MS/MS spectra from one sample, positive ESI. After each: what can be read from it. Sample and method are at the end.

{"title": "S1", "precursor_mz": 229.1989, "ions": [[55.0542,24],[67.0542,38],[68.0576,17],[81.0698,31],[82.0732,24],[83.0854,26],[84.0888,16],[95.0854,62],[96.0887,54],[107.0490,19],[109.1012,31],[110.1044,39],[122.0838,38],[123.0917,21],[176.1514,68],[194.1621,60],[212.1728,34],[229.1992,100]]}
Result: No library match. No confident formula. Neutral losses: NH3 to 212.1728, H2O + NH3 to 194.1621. Fragments with one fitting formula: 83.0854 C6H11+, 55.0542 C4H7+. Collision energy 30.

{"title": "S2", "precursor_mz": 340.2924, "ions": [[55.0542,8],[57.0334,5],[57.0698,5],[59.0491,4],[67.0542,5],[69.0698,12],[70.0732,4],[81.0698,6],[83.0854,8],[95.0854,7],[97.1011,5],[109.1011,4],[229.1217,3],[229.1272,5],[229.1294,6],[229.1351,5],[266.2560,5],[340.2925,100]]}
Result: Probably MG 18:1, C21H40O4, as [M+H-H2O]+. The selected precursor is its M+1 isotope peak. Estimated probability 0.87. Collision energy 30.

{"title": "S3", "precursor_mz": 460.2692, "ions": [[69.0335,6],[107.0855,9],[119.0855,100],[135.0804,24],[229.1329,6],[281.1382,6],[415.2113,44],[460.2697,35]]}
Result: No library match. Candidate ion formulas, none certain: C26H38NO6+, score 0.72. Under C26H38NO6+: fragment formulas: 415.2113 C24H31O6+, 281.1382 C15H21O5+, 135.0804 C9H11O+, 119.0855 C9H11+, 107.0855 C8H11+, 69.0335 C4H5O+. Neutral losses: C2H7N to 415.2113. Collision energy 30.

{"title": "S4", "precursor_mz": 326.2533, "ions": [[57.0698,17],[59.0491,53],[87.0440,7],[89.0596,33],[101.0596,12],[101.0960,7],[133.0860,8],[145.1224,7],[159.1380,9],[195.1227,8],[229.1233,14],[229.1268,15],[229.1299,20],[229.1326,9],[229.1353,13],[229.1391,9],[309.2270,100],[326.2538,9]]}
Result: Tentative composition C15H36NO6+. Estimated probability 0.85. Collision energy 30.
Peak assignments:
326.2538 precursor
309.2270 C15H33O6+
195.1227 C8H19O5+
159.1380 C9H19O2+
145.1224 C8H17O2+
133.0860 C6H13O3+
101.0960 C6H13O+
101.0596 C5H9O2+
89.0596 C4H9O2+
87.0440 C4H7O2+
59.0491 C3H7O+
57.0698 C4H9+

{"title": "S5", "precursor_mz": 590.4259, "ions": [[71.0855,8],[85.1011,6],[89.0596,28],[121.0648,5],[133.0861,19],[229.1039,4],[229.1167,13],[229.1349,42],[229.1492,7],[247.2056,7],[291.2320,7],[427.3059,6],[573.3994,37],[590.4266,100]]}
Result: Tentative composition C31H60NO9+. Estimated probability 0.78. Collision energy 30.
Peak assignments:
590.4266 precursor
573.3994 C31H57O9+
427.3059 C24H43O6+
291.2320 C19H31O2+
247.2056 C17H27O+
121.0648 C8H9O+
85.1011 C6H13+
71.0855 C5H11+

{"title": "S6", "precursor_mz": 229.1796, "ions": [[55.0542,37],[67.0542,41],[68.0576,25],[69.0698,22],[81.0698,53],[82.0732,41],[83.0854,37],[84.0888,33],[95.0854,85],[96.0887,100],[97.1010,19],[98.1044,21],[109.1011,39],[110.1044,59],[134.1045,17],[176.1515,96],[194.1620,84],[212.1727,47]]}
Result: C13H25O3+; most likely C13H24O3 as [M+H]+. No structure assigned. Collision energy 30.

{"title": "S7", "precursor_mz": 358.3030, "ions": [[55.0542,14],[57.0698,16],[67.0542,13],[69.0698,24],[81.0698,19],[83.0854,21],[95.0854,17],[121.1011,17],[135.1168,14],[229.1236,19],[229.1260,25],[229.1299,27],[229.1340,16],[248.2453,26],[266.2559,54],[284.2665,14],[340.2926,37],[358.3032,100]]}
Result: The ion is C21H41O4+. The selected precursor is its M+1 isotope peak. Collision energy 30.

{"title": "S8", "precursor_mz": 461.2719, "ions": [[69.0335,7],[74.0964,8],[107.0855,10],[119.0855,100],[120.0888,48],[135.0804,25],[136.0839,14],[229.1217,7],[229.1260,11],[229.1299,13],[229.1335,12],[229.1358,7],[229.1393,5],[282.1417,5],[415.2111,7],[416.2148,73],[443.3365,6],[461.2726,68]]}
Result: Tentative composition C19H37N6O7+. This spectrum alone may not be enough to confirm it. Estimated probability 0.51. Collision energy 30.
Peak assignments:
461.2726 precursor
416.2148 C17H30N5O7+
135.0804 C9H11O+
119.0855 C9H11+
107.0855 C8H11+
74.0964 C4H12N+
69.0335 C4H5O+
